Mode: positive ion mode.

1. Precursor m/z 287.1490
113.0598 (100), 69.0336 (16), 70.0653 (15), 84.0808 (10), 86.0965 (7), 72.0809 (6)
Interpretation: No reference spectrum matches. No formula scored well. Low-mass fragments fit 113.0598 C6H9O2+, 86.0965 C5H12N+, 84.0808 C5H10N+, 72.0809 C4H10N+, 70.0653 C4H8N+, 69.0336 C4H5O+. Retention 109 s.

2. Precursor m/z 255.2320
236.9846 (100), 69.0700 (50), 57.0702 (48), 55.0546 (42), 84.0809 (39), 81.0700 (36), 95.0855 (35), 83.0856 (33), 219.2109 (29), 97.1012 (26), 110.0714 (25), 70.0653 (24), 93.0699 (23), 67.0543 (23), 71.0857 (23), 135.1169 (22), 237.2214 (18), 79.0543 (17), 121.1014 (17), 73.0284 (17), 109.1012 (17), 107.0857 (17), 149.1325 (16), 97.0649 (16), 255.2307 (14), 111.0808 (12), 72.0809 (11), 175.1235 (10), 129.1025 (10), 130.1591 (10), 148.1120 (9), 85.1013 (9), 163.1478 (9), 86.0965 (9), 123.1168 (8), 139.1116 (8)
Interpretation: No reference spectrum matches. No formula scored well. Neutral losses: H2O to 237.2214, 2 H2O to 219.2109. Low-mass fragments fit 139.1116 C9H15O+, 123.1168 C9H15+, 111.0808 C7H11O+, 109.1012 C8H13+, 97.1012 C7H13+, 97.0649 C6H9O+, 95.0855 C7H11+, 85.1013 C6H13+, 83.0856 C6H11+, 81.0700 C6H9+, 73.0284 C3H5O2+, 71.0857 C5H11+, 69.0700 C5H9+, 67.0543 C5H7+, 57.0702 C4H9+, 55.0546 C4H7+. Retention 113 s.

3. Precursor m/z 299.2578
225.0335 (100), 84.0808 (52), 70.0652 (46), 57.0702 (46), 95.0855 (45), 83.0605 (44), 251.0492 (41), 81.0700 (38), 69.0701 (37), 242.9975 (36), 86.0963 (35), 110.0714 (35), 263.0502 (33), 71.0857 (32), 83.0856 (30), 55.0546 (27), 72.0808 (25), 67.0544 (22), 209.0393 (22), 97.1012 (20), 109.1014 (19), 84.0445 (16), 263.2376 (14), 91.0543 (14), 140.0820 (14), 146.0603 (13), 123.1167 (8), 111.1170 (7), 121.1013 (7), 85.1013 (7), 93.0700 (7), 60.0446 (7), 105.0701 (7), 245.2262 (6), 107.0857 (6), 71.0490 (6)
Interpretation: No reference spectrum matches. No formula scored well. Neutral losses: 2 H2O to 263.2376. Low-mass fragments fit 123.1167 C9H15+, 111.1170 C8H15+, 109.1014 C8H13+, 97.1012 C7H13+, 95.0855 C7H11+, 93.0700 C7H9+, 91.0543 C7H7+, 86.0963 C5H12N+, 85.1013 C6H13+, 84.0808 C5H10N+, 84.0445 C4H6NO+, 83.0856 C6H11+, 83.0605 C4H7N2+, 81.0700 C6H9+, 72.0808 C4H10N+, 71.0857 C5H11+, 71.0490 C4H7O+, 70.0652 C4H8N+, 69.0701 C5H9+, 67.0544 C5H7+, 60.0446 C2H6NO+, 57.0702 C4H9+, 55.0546 C4H7+. Possible markers: 86.0963 (leucine or isoleucine immonium), 84.0808 (lysine or pipecolate immonium), 84.0445 (glutamate or glutamine fragment). Retention 111 s.

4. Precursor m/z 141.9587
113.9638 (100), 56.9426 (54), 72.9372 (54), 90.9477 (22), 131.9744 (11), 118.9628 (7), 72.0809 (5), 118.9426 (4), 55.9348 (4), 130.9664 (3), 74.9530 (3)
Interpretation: Reads as inorganic or metal-containing ion. (p = 0.80). Retention 108 s.

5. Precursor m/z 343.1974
70.0653 (100, C4H8N+), 86.0965 (31, C5H12N+), 72.0810 (23, C4H10N+), 110.0714 (17, C5H8N3+), 84.0809 (17, C5H10N+), 187.1079 (16, C8H15N2O3+), 343.1976 (13, C15H27N4O5+ precursor), 84.0448 (12, C4H6NO+), 326.1709 (11, C15H24N3O5+ (loss of NH3)), 309.1451 (10), 229.1551 (10, C11H21N2O3+), 211.1078 (9, C10H15N2O3+), 215.1391 (9, C10H19N2O3+), 239.1394 (9, C12H19N2O3+), 141.1026 (7, C7H13N2O+), 228.1348 (7, C10H18N3O3+), 116.0707 (7, C5H10NO2+), 127.0870 (6, C6H11N2O+), 267.1346 (5, C13H19N2O4+ (loss of C2H8N2O)), 230.1141 (5, C9H16N3O4+), 129.1025 (5, C6H13N2O+), 69.0700 (4, C5H9+)
Interpretation: Tentatively Leu-Asn-Pro, CC(C)CC(N)C(=O)NC(CC(N)=O)C(=O)N1CCCC1C(=O)O or a related isomer (C15H26N4O5, [M+H]+). (p = 0.51). Retention 106 s.
Ranked candidates for C15H26N4O5 [M+H]+: Leu-Asn-Pro, CC(C)CC(N)C(=O)NC(CC(N)=O)C(=O)N1CCCC1C(=O)O: 0.06; Gln-Val-Pro, CC(C)C(NC(=O)C(N)CCC(N)=O)C(=O)N1CCCC1C(=O)O: 0.04; Asn-Ile-Pro, CCC(C)C(NC(=O)C(N)CC(N)=O)C(=O)N1CCCC1C(=O)O: 0.04; none of these: 0.86

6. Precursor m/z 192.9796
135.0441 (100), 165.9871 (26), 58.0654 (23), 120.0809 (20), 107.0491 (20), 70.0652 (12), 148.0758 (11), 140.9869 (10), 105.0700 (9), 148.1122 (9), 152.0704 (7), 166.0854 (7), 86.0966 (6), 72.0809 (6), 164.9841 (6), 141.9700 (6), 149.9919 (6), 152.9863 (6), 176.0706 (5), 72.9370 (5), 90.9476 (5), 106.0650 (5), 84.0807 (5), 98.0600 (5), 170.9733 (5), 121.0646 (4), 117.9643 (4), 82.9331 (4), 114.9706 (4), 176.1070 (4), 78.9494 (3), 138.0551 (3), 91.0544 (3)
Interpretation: Probably not a sample metabolite as such: iron adduct ion, FeC4H9O5+. This scan alone may not settle the call. (p = 0.91). Retention 108 s.

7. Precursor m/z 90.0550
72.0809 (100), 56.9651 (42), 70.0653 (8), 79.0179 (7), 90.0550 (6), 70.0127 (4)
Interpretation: The ion is C3H8NO2+. Some main peaks are unassigned, so the spectrum may be mixed. Retention 107 s.

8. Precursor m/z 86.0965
86.0965 (100, C5H12N+ precursor), 69.0700 (19, C5H9+ (loss of NH3)), 69.0337 (8), 56.9651 (4), 58.0655 (4, C3H8N+ (loss of C2H4)), 57.0576 (3), 53.0026 (2), 68.0496 (2), 56.0498 (1, C3H6N+ (loss of C2H6)), 75.0098 (1)
Interpretation: Likely formula C5H11N ([M+H]+, ion C5H12N+). (p = 0.80). Retention 105 s.

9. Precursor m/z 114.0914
114.0914 (100, C6H12NO+ precursor), 72.9372 (14), 79.0543 (11, C6H7+ (loss of H2O + NH3)), 69.0700 (9, C5H9+ (loss of CH3NO)), 68.0496 (9, C4H6N+ (loss of C2H6O)), 96.0808 (7, C6H10N+ (loss of H2O)), 72.0808 (4, C4H10N+ (loss of C2H2O)), 86.0713 (4), 90.9477 (4), 86.0601 (3, C4H8NO+ (loss of C2H4)), 97.0648 (3, C6H9O+ (loss of NH3)), 72.0445 (2, C3H6NO+ (loss of C3H6)), 55.0545 (1, C4H7+ (loss of C2H5NO)), 70.0368 (1), 69.0336 (1, C4H5O+ (loss of C2H7N)), 96.0444 (1), 86.0964 (1, C5H12N+ (loss of CO)), 67.0543 (1, C5H7+ (loss of CH5NO)), 97.0114 (1), 71.0323 (1), 55.0182 (1, C3H3O+ (loss of C3H9N)), 70.0653 (1, C4H8N+ (loss of C2H4O)), 70.0288 (1, C3H4NO+ (loss of C3H8)), 58.0654 (1, C3H8N+ (loss of C3H4O)), 104.0818 (1), 71.0491 (1, C4H7O+ (loss of C2H5N))
Interpretation: Likely formula C6H11NO ([M+H]+, ion C6H12NO+). (p = 0.78). Retention 107 s.
Ranked candidates: Caprolactam, OC1=NCCCCC1 as [M+H]+: 0.34; Aminocaproic acid, NCCCCCC(=O)O as [M+H-H2O]+: 0.04; none of these: 0.62

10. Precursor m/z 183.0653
137.0598 (100, C8H9O2+ (loss of CH2O2)), 165.0547 (62, C9H9O3+ (loss of H2O)), 123.0441 (42, C7H7O2+ (loss of C2H4O2)), 113.9637 (14), 109.0649 (8, C7H9O+ (loss of C2H2O3)), 81.0699 (6, C6H9+), 91.0542 (5, C7H7+ (loss of C2H4O4)), 72.9372 (4), 56.9425 (4), 68.9972 (4), 141.9586 (4), 119.0492 (3)
Interpretation: [M+H]+ of C9H10O4; best candidate, uncertain: 3,5-Dihydroxyphenylpropionoic acid, O=C(O)CCc1cc(O)cc(O)c1. (p = 0.61). Retention 110 s.
Ranked candidates for C9H10O4 [M+H]+: 3,5-Dihydroxyphenylpropionoic acid, O=C(O)CCc1cc(O)cc(O)c1: 0.61; none of these: 0.39

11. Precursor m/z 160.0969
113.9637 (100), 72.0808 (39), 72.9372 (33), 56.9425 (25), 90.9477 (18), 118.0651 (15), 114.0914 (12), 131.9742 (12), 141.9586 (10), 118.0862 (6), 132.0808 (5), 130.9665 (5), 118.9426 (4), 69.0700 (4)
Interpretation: Likely formula C7H13NO3 ([M+H]+, ion C7H14NO3+). Some main peaks are unassigned, so the spectrum may be mixed. Retention 105 s.

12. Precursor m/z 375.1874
86.0964 (100, C5H12N+), 84.0444 (81, C4H6NO+), 244.0930 (49, C9H14N3O5+), 72.0808 (48, C4H10N+), 102.0549 (36, C4H8NO2+), 132.1019 (35, C6H14NO2+), 216.0979 (26, C8H14N3O4+), 87.0553 (26, C3H7N2O+), 226.0825 (24, C9H12N3O4+), 84.0808 (20, C5H10N+), 70.0652 (17, C4H8N+), 189.1235 (17, C8H17N2O3+), 181.0609 (16, C8H9N2O3+), 88.0394 (16, C3H6NO2+), 294.1443 (15, C14H20N3O4+ (loss of CH7NO3)), 70.0289 (15, C3H4NO+), 357.1771 (13, C15H25N4O6+ (loss of H2O)), 141.0658 (13, C6H9N2O2+), 199.0715 (12, C8H11N2O4+), 157.0611 (12, C6H9N2O3+), 311.1709 (11, C14H23N4O4+ (loss of CH2O2 + H2O)), 143.1175 (10, C7H15N2O+), 136.0394 (9, C7H6NO2+), 133.0606 (9, C4H9N2O3+), 139.0500 (8, C6H7N2O2+), 243.1334 (8, C11H19N2O4+), 159.0769 (8, C6H11N2O3+), 129.1020 (8, C6H13N2O+), 56.0498 (8, C3H6N+), 209.0560 (8), 74.0600 (8, C3H8NO+), 187.0721 (7, C7H11N2O4+), 127.0502 (7, C5H7N2O2+), 98.0239 (7, C4H4NO2+), 129.0661 (7, C5H9N2O2+), 173.1290 (7, C8H17N2O2+)
Interpretation: Tentatively Asn-Glu-Ile, CCC(C)C(NC(=O)C(CCC(=O)O)NC(=O)C(N)CC(N)=O)C(=O)O or a related isomer (C15H26N4O7, [M+H]+). (p = 0.52). Retention 113 s.
Ranked candidates for C15H26N4O7 [M+H]+: Asn-Glu-Ile, CCC(C)C(NC(=O)C(CCC(=O)O)NC(=O)C(N)CC(N)=O)C(=O)O: 0.34; Asn-Glu-Leu, CC(C)CC(NC(=O)C(CCC(=O)O)NC(=O)C(N)CC(N)=O)C(=O)O: 0.03; none of these: 0.63

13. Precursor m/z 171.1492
171.1492 (100, C9H19N2O+ precursor), 72.0445 (90, C3H6NO+ (loss of C6H13N)), 89.0710 (80, C3H9N2O+ (loss of C6H10)), 55.0546 (42, C4H7+), 83.0856 (31, C6H11+ (loss of C3H8N2O)), 72.0808 (22, C4H10N+ (loss of C5H9NO)), 86.0964 (21, C5H12N+ (loss of C4H7NO)), 69.0700 (17, C5H9+), 116.9662 (16), 97.1013 (13, C7H13+ (loss of C2H6N2O)), 97.0649 (12, C6H9O+ (loss of C3H10N2)), 142.9818 (12), 79.0543 (12, C6H7+ (loss of C3H12N2O)), 107.0855 (11, C8H11+ (loss of CH8N2O)), 111.0441 (9), 125.0961 (8, C8H13O+ (loss of CH6N2)), 83.0491 (8, C5H7O+ (loss of C4H12N2)), 125.0597 (8), 143.1178 (8, C7H15N2O+ (loss of C2H4)), 140.9868 (7), 100.0757 (7, C5H10NO+ (loss of C4H9N)), 81.0699 (7, C6H9+ (loss of C3H10N2O)), 93.0698 (7, C7H9+ (loss of C2H10N2O)), 67.0544 (7, C5H7+), 98.0964 (6, C6H12N+ (loss of C3H7NO)), 70.0652 (6, C4H8N+), 126.0913 (6, C7H12NO+ (loss of C2H7N)), 80.9452 (5), 84.0442 (5, C4H6NO+ (loss of C5H13N)), 126.0553 (5), 84.0808 (4, C5H10N+ (loss of C4H9NO)), 111.0803 (4, C7H11O+ (loss of C2H8N2)), 55.0182 (4, C3H3O+), 153.0910 (4), 135.1170 (4), 69.0336 (4, C4H5O+)
Interpretation: Likely formula C9H18N2O ([M+H]+, ion C9H19N2O+). (p = 0.88). Retention 105 s.
Ranked candidates for C9H18N2O [M+H]+: 3-Cyclohexyl-1,1-dimethylurea, CN(C)C(=O)NC1CCCCC1: 0.22; none of these: 0.78

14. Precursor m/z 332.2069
86.0965 (100, C5H12N+), 201.0872 (32), 84.0445 (30, C4H6NO+), 102.0551 (28, C4H8NO2+), 132.1020 (26, C6H14NO2+), 173.0922 (21), 72.0809 (19, C4H10N+), 243.1341 (17), 155.0815 (14), 215.1391 (12), 84.0808 (9, C5H10N+), 187.1079 (7), 90.0550 (7, C3H8NO2+), 314.0845 (6), 185.1653 (6), 70.0652 (5, C4H8N+), 69.0700 (5, C5H9+), 203.1393 (5), 183.0771 (4), 197.1285 (4), 110.0603 (4), 58.0654 (3), 110.0713 (3), 128.0704 (3)
Interpretation: Likely formula C16H29NO6 ([M+H]+, ion C16H30NO6+). This scan alone may not settle the call. (p = 0.76). Retention 104 s.
Ranked candidates for C16H29NO6 [M+H]+: 3-hydroxyundecanoyl glutamic acid, CCCCCCCCC(O)CC(=O)NC(CCC(=O)O)C(=O)O (in silico): 0.12; none of these: 0.88

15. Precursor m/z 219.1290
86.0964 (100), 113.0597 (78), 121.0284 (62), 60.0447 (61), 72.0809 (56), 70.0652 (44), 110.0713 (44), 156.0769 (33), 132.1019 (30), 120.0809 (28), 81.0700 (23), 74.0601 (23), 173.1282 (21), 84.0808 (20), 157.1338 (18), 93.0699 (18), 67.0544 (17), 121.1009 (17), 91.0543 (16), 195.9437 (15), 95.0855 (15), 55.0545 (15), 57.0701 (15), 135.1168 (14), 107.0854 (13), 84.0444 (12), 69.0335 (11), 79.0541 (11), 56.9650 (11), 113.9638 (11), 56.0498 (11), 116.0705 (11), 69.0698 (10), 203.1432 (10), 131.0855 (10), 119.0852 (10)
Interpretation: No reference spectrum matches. No formula scored well. Low-mass fragments fit 157.1338 C8H17N2O+, 86.0964 C5H12N+, 84.0808 C5H10N+, 84.0444 C4H6NO+, 74.0601 C3H8NO+, 72.0809 C4H10N+, 70.0652 C4H8N+, 60.0447 C2H6NO+, 56.0498 C3H6N+. Possible markers: 86.0964 (leucine or isoleucine immonium), 84.0808 (lysine or pipecolate immonium), 70.0652 (proline immonium). Retention 108 s.

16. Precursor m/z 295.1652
86.0965 (100, C5H12N+), 120.0808 (31, C8H10N+), 69.0700 (15, C5H9+), 166.0862 (12, C9H12NO2+), 84.0809 (11, C5H10N+), 84.0445 (10, C4H6NO+), 72.0809 (7, C4H10N+), 136.0759 (7, C8H10NO+), 70.0653 (7, C4H8N+), 182.0813 (6, C9H12NO3+), 95.0856 (6, C7H11+), 81.0699 (6, C6H9+), 55.0546 (5, C4H7+), 83.0855 (5, C6H11+), 67.0544 (4, C5H7+), 165.0546 (4, C9H9O3+), 107.0493 (4, C7H7O+), 245.2261 (4), 91.0541 (4), 263.2366 (3), 97.1014 (3)
Interpretation: Likely H-Leu-Tyr-OH, CC(C)CC(N)C(=O)NC(Cc1ccc(O)cc1)C(=O)O or a close isomer (C15H22N2O4, [M+H]+). Class: Carboxylic acids and derivatives. (p = 0.81). Retention 112 s.
Ranked candidates for C15H22N2O4 [M+H]+: Ile-Tyr, CCC(C)C(N)C(=O)NC(Cc1ccc(O)cc1)C(=O)O: 0.27; H-Leu-Tyr-OH, CC(C)CC(N)C(=O)NC(Cc1ccc(O)cc1)C(=O)O: 0.11; none of these: 0.62

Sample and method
Source: Mus musculus
MS platform: Q Exactive
Study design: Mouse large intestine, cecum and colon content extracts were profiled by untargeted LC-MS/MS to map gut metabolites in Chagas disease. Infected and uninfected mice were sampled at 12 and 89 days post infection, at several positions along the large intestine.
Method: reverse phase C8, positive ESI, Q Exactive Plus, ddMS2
Time: 12 days post infection
Treatment: Trypanosoma cruzi infection
Material: colon contents
Dataset: Mice GIMap Large-Intestine Positive
Repository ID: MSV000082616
